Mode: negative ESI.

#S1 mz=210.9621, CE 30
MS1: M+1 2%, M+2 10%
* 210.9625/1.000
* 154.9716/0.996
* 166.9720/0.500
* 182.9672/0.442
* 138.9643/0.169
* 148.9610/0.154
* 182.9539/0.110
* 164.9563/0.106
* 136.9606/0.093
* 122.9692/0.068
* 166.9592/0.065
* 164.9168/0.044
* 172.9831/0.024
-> Likely inorganic or metal-containing ion. Estimated probability 0.80. Elutes at 15.7 min.

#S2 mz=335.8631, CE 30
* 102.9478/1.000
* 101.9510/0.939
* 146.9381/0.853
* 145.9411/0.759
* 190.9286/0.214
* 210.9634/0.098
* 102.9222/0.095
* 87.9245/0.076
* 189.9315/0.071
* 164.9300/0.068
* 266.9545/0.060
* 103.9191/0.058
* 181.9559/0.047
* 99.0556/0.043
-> Likely inorganic or metal-containing ion. Estimated probability 0.80. Elutes at 15.6 min.

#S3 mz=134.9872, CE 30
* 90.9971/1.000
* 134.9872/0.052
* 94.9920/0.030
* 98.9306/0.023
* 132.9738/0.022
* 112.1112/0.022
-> Tentative composition C2H3N2O3S-. Estimated probability 0.71. The spectrum may be mixed. Elutes at 15.7 min.

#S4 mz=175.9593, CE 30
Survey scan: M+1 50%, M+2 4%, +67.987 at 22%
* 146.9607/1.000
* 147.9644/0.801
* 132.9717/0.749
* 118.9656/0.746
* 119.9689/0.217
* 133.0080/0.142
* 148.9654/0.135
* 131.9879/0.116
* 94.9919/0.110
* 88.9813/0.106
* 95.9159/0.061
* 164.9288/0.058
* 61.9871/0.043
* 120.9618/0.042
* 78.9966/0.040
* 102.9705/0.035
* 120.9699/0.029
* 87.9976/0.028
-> Likely inorganic or metal-containing ion. Estimated probability 0.80. Elutes at 15.6 min.

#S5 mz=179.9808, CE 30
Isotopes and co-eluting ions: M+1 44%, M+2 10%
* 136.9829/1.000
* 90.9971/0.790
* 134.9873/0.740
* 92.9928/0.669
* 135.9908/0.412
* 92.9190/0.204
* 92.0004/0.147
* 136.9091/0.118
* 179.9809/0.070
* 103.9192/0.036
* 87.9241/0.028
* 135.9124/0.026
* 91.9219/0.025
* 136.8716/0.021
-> Likely inorganic or metal-containing ion. Estimated probability 0.80. Elutes at 15.7 min.

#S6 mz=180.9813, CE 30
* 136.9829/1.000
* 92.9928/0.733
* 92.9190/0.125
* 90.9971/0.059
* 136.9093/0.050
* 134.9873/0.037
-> Likely inorganic or metal-containing ion. Estimated probability 0.80. The spectrum may be mixed. Elutes at 15.6 min.

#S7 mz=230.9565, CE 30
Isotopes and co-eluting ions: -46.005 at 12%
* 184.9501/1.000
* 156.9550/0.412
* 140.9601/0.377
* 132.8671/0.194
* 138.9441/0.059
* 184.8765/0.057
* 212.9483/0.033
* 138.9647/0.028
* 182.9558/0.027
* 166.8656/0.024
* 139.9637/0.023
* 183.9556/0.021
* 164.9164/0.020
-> Likely inorganic or metal-containing ion. Estimated probability 0.80. Elutes at 15.7 min.

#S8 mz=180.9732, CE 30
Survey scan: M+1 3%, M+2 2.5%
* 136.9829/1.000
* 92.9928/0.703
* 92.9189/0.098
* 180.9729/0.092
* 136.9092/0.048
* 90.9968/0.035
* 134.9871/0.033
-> Likely inorganic or metal-containing ion. Estimated probability 0.80. Elutes at 15.6 min.

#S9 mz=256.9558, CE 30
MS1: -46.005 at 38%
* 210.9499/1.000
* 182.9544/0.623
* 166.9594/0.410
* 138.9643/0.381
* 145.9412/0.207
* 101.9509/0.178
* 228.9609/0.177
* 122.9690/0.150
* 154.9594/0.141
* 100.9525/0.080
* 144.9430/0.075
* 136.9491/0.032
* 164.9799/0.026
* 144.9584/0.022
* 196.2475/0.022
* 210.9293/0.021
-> Likely inorganic or metal-containing ion. Estimated probability 0.80. Elutes at 15.6 min.

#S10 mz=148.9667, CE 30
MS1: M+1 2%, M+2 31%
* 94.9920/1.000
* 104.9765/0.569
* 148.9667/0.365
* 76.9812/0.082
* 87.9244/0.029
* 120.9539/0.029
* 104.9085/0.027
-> Likely inorganic or metal-containing ion. Estimated probability 0.80. Elutes at 15.6 min.

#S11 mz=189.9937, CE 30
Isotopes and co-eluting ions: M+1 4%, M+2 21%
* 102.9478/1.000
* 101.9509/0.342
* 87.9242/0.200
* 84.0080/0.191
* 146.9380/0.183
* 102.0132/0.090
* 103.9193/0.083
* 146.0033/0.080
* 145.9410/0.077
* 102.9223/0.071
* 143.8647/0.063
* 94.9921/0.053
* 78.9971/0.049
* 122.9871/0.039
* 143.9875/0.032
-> Likely inorganic or metal-containing ion. Estimated probability 0.80. Elutes at 15.7 min.

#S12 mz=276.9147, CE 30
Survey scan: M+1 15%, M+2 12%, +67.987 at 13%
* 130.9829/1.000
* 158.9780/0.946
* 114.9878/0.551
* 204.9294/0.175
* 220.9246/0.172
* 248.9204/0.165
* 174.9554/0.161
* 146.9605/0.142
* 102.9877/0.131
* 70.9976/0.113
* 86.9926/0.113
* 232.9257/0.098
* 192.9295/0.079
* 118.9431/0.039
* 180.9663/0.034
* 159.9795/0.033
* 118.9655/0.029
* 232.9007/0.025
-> Likely inorganic or metal-containing ion. Estimated probability 0.80. Elutes at 15.6 min.

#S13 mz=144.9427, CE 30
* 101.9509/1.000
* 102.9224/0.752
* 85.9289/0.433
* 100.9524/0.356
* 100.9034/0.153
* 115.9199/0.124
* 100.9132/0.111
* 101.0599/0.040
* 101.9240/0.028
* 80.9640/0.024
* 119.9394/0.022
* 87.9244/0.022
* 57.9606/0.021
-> Likely inorganic or metal-containing ion. Estimated probability 0.80. Elutes at 15.6 min.

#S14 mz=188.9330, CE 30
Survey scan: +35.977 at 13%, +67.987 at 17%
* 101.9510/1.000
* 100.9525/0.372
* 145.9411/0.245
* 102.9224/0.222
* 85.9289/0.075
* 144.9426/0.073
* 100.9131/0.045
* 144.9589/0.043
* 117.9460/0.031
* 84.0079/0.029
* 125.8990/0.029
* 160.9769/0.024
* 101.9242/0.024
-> Likely inorganic or metal-containing ion. Estimated probability 0.80. Elutes at 15.6 min.

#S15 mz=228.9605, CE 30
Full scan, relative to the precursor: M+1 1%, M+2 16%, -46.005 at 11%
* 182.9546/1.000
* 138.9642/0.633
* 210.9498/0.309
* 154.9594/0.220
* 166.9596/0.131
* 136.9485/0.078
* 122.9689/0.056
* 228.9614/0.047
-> Likely inorganic or metal-containing ion. Estimated probability 0.80. Elutes at 15.7 min.

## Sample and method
Sample origin: Homo sapiens
Mass spectrometer: Thermo Q Exactive Orbitrap
Time: 24 h
Material: cultured cells
Method: negative mode, reversed phase
Strain: 5637 bladder cancer cell line
Run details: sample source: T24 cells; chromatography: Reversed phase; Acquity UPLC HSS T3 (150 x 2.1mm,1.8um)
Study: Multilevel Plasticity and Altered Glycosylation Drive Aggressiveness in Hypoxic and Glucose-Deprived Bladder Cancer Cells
